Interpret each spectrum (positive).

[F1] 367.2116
# big peaks [> 20 %]
95.0855 [C7H11+]	105.0699 [C8H9+]	119.0855 [C9H11+]	131.0855 [C10H11+]	135.0804 [C9H11O+]	157.1012 [C12H13+]	159.1169 [C12H15+]	187.1481 [C14H19+ (C6H12O6 lost)]	197.1324 [C15H17+ (C5H14O6 lost)]	215.1432 [C15H19O+ (C5H12O5 lost)]
# mid-size peaks [5–20 %]
69.0703 [C5H9+]	106.0734	119.0491 [C8H7O+]	136.0838	145.1011 [C11H13+]	155.0857 [C12H11+]	158.1048	159.0806 [C11H11O+]	173.0961 [C12H13O+ (C8H18O5 lost)]	187.1119 [C13H15O+ (C7H16O5 lost)]	198.1356	216.1467
Annotation: Tentative composition C20H31O6+. This ion alone may not settle the call. (p = 0.88). Eluted at 4.3 min.

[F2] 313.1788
# big peaks [> 20 %]
159.0805 [C11H11O+ (C9H14O2 lost)]	313.1789 [precursor]
# mid-size peaks [5–20 %]
160.0835	185.0955 [C13H13O+ (C7H12O2 lost)]	268.0966
# small peaks [≤ 5 %]
81.0699 [C6H9+]	84.9596	93.9648	95.0855	107.0488	109.1010 [C8H13+]	131.0494	145.0650 [C10H9O+ (C10H16O2 lost)]	147.1170	157.1008 [C12H13+ (C8H12O3 lost)]	167.0175	177.8243	248.8990	252.1518	267.1732 [C19H23O+ (CH2O2 lost)]	277.2147	286.1064
Annotation: Ion C20H25O3+, likely [M+H]+ of C20H24O3; structure open. (p = 0.76). Eluted at 4.0 min.
Candidates, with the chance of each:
  C=C(C)c1ccc2c(c1)C(=O)CC1C(C)(C(=O)O)CCCC21C as [M+H]+ (in silico) (0.09)
  15-Hydroxy-7-oxodehydroabietic acid, CC(C)(O)c1ccc2c(c1)C(=O)CC1C(C)(C(=O)O)CCCC21C as [M+H-H2O]+ (0.08)
  other (0.83)

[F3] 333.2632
# big peaks [> 20 %]
57.0704 [C4H9+]	67.0546 [C5H7+]	69.0338 [C4H5O+]	69.0703 [C5H9+]	81.0701 [C6H9+]	85.1013 [C6H13+]	93.0700 [C7H9+]	95.0856 [C7H11+]	99.0441 [C5H7O2+]	107.0855 [C8H11+]	109.1012 [C8H13+]	113.0959 [C7H13O+]	121.1013 [C9H13+]	123.1170 [C9H15+]	127.1118 [C8H15O+]	133.1014 [C10H13+]	135.1169 [C10H15+ (C8H22O5 lost)]	279.2315 [C18H31O2+ (3 H2O lost)]	280.2348
# mid-size peaks [5–20 %]
85.0651 [C5H9O+]	147.1166 [C11H15+ (C7H22O5 lost)]	261.2211 [C18H29O+ (H8O4 lost)]
Annotation: Ion C18H37O5+, likely [M+H]+ of C18H36O5; structure open. (p = 0.96). Eluted at 4.4 min.
Candidates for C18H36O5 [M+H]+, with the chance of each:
  9,11,12-trihydroxyoctadecanoic acid, CCCCCCC(O)C(O)CC(O)CCCCCCCC(=O)O (0.09)
  10,11,12-trihydroxyoctadecanoic acid, CCCCCCC(O)C(O)C(O)CCCCCCCCC(=O)O (0.06)
  9,10,12-trihydroxyoctadecanoic acid, CCCCCCC(O)CC(O)C(O)CCCCCCCC(=O)O (0.05)
  other (0.80)

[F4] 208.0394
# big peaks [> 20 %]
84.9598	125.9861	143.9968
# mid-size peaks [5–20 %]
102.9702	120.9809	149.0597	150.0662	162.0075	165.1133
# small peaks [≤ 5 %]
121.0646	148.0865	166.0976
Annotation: Likely inorganic or metal-containing ion. (p = 0.80). Eluted at 4.0 min.

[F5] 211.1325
# big peaks [> 20 %]
67.0545 [C5H7+ (C7H12O3 lost)]	72.0809	80.9480	81.0337 [C5H5O+ (C7H14O2 lost)]	81.0701 [C6H9+ (C6H10O3 lost)]	83.0491 [C5H7O+ (C7H12O2 lost)]	83.0856 [C6H11+ (C6H8O3 lost)]	88.9527	95.0489 [C6H7O+ (C6H12O2 lost)]	95.0854 [C7H11+ (C5H8O3 lost)]	105.0698 [C8H9+ (C4H10O3 lost)]	126.1274	133.1011 [C10H13+ (C2H6O3 lost)]	139.1229	147.1167 [C11H15+ (CH2O2 + H2O lost)]	150.0661	152.0067	157.1013 [C12H13+ (3 H2O lost)]	167.1540	168.0768	175.1480	193.1228 [C12H17O2+ (H2O lost)]
Annotation: Ion C12H19O3+, likely [M+H]+ of C12H18O3; structure open. (p = 0.91). Eluted at 4.0 min.
Candidates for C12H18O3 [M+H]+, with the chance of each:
  2-furan-octanoic acid, O=C(O)CCCCCCCc1ccco1 (0.41)
  7-(2-oxocyclopent-3-en-1-yl)heptanoic acid, O=C(O)CCCCCCC1CC=CC1=O (0.04)
  other (0.55)

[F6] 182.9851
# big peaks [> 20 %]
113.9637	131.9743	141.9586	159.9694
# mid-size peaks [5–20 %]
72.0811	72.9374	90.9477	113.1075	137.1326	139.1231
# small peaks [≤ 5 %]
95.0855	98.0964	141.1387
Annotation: Likely inorganic or metal-containing ion. (p = 0.80). Eluted at 4.3 min.

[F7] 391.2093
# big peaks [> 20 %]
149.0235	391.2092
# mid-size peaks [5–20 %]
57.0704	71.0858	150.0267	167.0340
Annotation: Low-mass fragments fit 71.0858 C5H11+, 57.0704 C4H9+. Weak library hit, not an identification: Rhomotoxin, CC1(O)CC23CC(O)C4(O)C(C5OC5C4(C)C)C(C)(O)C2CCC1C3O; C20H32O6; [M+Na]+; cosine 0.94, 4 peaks. Eluted at 4.3 min.

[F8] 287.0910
# big peaks [> 20 %]
147.0442 [C9H7O2+ (C7H8O3 lost)]	167.0341 [C8H7O4+ (C8H8O lost)]	287.0908 [precursor]
# small peaks [≤ 5 %]
95.0853	148.0480	168.0371	185.0444	240.9105
Annotation: Likely Sakuranetin, COc1cc(O)c2c(c1)OC(c1ccc(O)cc1)CC2=O (C16H14O5, [M+H]+). (p = 0.74). Eluted at 4.3 min.
Candidates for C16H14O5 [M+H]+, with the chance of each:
  Sakuranetin, COc1cc(O)c2c(c1)OC(c1ccc(O)cc1)CC2=O (0.74)
  other (0.26)

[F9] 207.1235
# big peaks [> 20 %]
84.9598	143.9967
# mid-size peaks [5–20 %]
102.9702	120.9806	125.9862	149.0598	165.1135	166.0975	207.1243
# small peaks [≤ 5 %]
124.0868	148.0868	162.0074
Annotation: Tentative composition C10H15N4O+. This spectrum alone may not be enough to confirm it. Much of the strong signal is not assigned to this ion. Eluted at 4.5 min.

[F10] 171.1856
# big peaks [> 20 %]
72.0447	88.9527	89.0710	100.1121 [C6H14N+ (C4H9N lost)]	130.0612	142.1466
# mid-size peaks [5–20 %]
72.0811 [C4H10N+ (C6H13N lost)]	83.0855 [C6H11+ (C4H12N2 lost)]	101.1154	113.1074 [C6H13N2+ (C4H10 lost)]	143.1501	148.9774	171.1859 [precursor]
# small peaks [≤ 5 %]
55.0548	106.9630	130.9666
Annotation: Ion C10H23N2+, likely [M+H]+ of C10H22N2; structure open. (p = 0.87). Eluted at 4.4 min.
Candidates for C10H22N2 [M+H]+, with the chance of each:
  N,N,N',N'-tetraethylethene-1,2-diamine, CCN(C=CN(CC)CC)CC (0.17)
  other (0.83)

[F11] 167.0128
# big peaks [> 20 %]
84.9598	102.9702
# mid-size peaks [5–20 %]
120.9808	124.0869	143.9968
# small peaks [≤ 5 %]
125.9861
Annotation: Probably not a sample metabolite as such: calcium adduct ion, CaC5H7N2O2+. (p = 0.89). Eluted at 4.6 min.

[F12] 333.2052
# big peaks [> 20 %]
57.0704 [C4H9+]	67.0547 [C5H7+]	69.0339 [C4H5O+]	69.0703 [C5H9+]	81.0701 [C6H9+]	85.1012 [C6H13+]	95.0856 [C7H11+]	99.0441 [C5H7O2+]	109.1014 [C8H13+]	113.0960 [C7H13O+]	127.1118 [C8H15O+]	133.1010 [C10H13+]	135.1170 [C10H15+ (C10H14O4 lost)]	279.2313	280.2344	333.2048 [precursor]
# mid-size peaks [5–20 %]
85.0649 [C5H9O+]	93.0699 [C7H9+]	107.0857 [C8H11+]	121.1015 [C9H13+]	123.1165 [C9H15+]	187.1335 [C10H19O3+ (C10H10O lost)]
Annotation: Ion formula C20H29O4+; adduct and structure open. This scan alone may not settle the call. (p = 0.91). Eluted at 4.4 min.

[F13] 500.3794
# big peaks [> 20 %]
59.0496 [C3H7O+]	117.0910 [C6H13O2+]
# mid-size peaks [5–20 %]
155.1066 [C9H15O2+]	173.1175 [C9H17O3+]	175.1334 [C9H19O3+]	277.2155
# small peaks [≤ 5 %]
57.0340 [C3H5O+]	81.0701	95.0853	109.1009	118.0944	153.0184 [C7H5O4+]	233.1739 [C12H25O4+]
Annotation: Likely PPG (8), CC(O)COC(C)COC(C)COC(C)COC(C)COC(C)COC(C)COC(C)CO (C24H50O9, [M+NH4]+). Likely class: Organooxygen compounds. (p = 0.70). Eluted at 4.0 min.
Candidates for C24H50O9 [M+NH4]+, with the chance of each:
  PPG (8), CC(O)COC(C)COC(C)COC(C)COC(C)COC(C)COC(C)COC(C)CO (0.70)
  CC(O)COC(C)COC(C)COC(C)COCC(C)OCC(C)OCC(C)OCC(C)O (0.06)
  other (0.24)

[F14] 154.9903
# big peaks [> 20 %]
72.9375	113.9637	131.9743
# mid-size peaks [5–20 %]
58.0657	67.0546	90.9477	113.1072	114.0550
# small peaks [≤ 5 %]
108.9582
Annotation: Likely inorganic or metal-containing ion. (p = 0.80). Eluted at 4.5 min.

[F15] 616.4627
# big peaks [> 20 %]
59.0497 [C3H7O+]	117.0909 [C6H13O2+]
# mid-size peaks [5–20 %]
57.0340 [C3H5O+]	175.1333 [C9H19O3+]
Annotation: Likely PPG (10), CC(O)COC(C)COC(C)COC(C)COC(C)COC(C)COC(C)COC(C)COC(C)COC(C)CO (C30H62O11, [M+NH4]+). Likely class: Organooxygen compounds. (p = 0.81). Eluted at 4.6 min.
Candidates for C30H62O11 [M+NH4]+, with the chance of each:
  PPG (10), CC(O)COC(C)COC(C)COC(C)COC(C)COC(C)COC(C)COC(C)COC(C)COC(C)CO (0.81)
  CC(O)COC(C)COC(C)COC(C)COC(C)COCC(C)OCC(C)OCC(C)OCC(C)OCC(C)O (0.06)
  other (0.13)

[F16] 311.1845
# big peaks [> 20 %]
57.0703 [C4H9+]	209.1174 [C12H17O3+ (C5H10O2 lost)]	237.1121 [C13H17O4+ (C4H10O lost)]
# mid-size peaks [5–20 %]
85.0650 [C5H9O+]	95.0854 [C7H11+]	97.1011 [C7H13+]	125.0961 [C8H13O+ (C9H14O4 lost)]	153.0548 [C8H9O3+ (C9H18O2 lost)]	189.1120 [C9H17O4+ (C8H10O lost)]	210.1206	238.1160	255.1227 [C13H19O5+ (C4H8 lost)]	275.2007	293.1738 [C17H25O4+ (H2O lost)]	293.2095
# small peaks [≤ 5 %]
67.0544 [C5H7+]	81.0700 [C6H9+]	109.1012	111.0439 [C6H7O2+]	123.0802	145.1012 [C11H13+ (C6H14O5 lost)]	156.0121
Annotation: Ion C17H27O5+, likely [M+H]+ of C17H26O5; structure open. (p = 0.85). Eluted at 4.5 min.

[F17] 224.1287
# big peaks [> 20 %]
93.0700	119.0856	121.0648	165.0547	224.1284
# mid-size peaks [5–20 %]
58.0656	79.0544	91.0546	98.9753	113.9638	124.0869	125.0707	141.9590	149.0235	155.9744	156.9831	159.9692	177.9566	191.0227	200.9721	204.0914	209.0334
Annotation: Tentative composition C12H18NO3+. Eluted at 4.4 min.

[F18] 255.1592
# big peaks [> 20 %]
195.1380 [C12H19O2+ (C2H4O2 lost)]
# mid-size peaks [5–20 %]
57.0704 [C4H9+ (C10H14O4 lost)]	84.9598	95.0856 [C7H11+ (C7H12O4 lost)]	109.1013 [C8H13+ (C6H10O4 lost)]	137.0961 [C9H13O+ (C5H10O3 lost)]	139.0753 [C8H11O2+ (C6H12O2 lost)]	149.1326 [C11H17+ (C3H6O4 lost)]	151.1483 [C11H19+ (C3H4O4 lost)]	167.1429 [C11H19O+ (C3H4O3 lost)]	196.1416	232.9281	250.9384	255.1591 [precursor]
# small peaks [≤ 5 %]
111.0804	125.0961 [C8H13O+ (C6H10O3 lost)]	135.0806	158.9278	176.9384	191.1435 [C13H19O+ (CH2O2 + H2O lost)]	193.1587 [C13H21O+ (CH2O3 lost)]	204.9329
Annotation: Ion C14H23O4+, likely [M+H]+ of C14H22O4; structure open. (p = 0.89). Eluted at 4.1 min.

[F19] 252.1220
# big peaks [> 20 %]
196.0605 [C9H10NO4+ (C4H8 lost)]	224.0917 [C11H14NO4+ (C2H4 lost)]	252.1227 [precursor]
# mid-size peaks [5–20 %]
57.0704 [C4H9+ (C9H9NO4 lost)]	80.9482	95.0858 [C7H11+ (C6H7NO4 lost)]	104.1072 [C5H14NO+ (C8H4O3 lost)]	119.0853 [C9H11+ (C4H7NO4 lost)]	225.0956
# small peaks [≤ 5 %]
71.0860 [C5H11+ (C8H7NO4 lost)]	81.0701 [C6H9+ (C7H9NO4 lost)]	93.0697 [C7H9+ (C6H9NO4 lost)]	109.1013 [C8H13+ (C5H5NO4 lost)]	121.0027	123.1169 [C9H15+ (C4H3NO4 lost)]	152.0067	193.1221 [C12H17O2+ (CHNO2 lost)]	197.0629
Annotation: Likely CCOC(=O)c1cc(C(=O)OCC)c(C)nc1C (C13H17NO4, [M+H]+). (p = 0.73). Eluted at 4.4 min.
Candidates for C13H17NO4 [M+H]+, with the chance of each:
  CCOC(=O)c1cc(C(=O)OCC)c(C)nc1C (0.73)
  other (0.27)

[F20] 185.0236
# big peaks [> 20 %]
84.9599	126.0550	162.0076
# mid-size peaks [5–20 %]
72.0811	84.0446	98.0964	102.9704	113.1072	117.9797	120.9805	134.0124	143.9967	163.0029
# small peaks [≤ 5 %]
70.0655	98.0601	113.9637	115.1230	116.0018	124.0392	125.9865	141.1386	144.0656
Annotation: Probably not a sample metabolite as such: calcium adduct ion, CaC5H9N2O3+. (p = 0.68). Eluted at 4.3 min.

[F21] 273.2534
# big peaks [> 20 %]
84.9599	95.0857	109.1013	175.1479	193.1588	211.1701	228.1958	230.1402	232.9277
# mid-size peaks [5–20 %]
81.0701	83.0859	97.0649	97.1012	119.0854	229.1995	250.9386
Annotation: Precursor loses C2H7N to 228.1958. Low-mass fragments fit 109.1013 C8H13+, 97.1012 C7H13+, 95.0857 C7H11+, 83.0859 C6H11+. Eluted at 4.0 min.

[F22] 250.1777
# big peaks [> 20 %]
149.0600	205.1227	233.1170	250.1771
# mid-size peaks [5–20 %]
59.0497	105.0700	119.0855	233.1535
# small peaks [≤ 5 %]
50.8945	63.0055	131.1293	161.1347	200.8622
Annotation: Ion formula C13H25NNaO2+; adduct and structure open. This ion alone may not settle the call. Eluted at 4.0 min.

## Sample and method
Organism: Mus musculus
Mass spectrometer: Q Exactive
Preparation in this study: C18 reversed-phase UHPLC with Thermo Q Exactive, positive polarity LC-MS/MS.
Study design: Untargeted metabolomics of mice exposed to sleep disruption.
Strain: C57BL/6N
Treatment: sleep disruption (group not specified)
Method: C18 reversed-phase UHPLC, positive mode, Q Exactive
Dataset: ONR MouseStudy
Tags: Sleep disruption
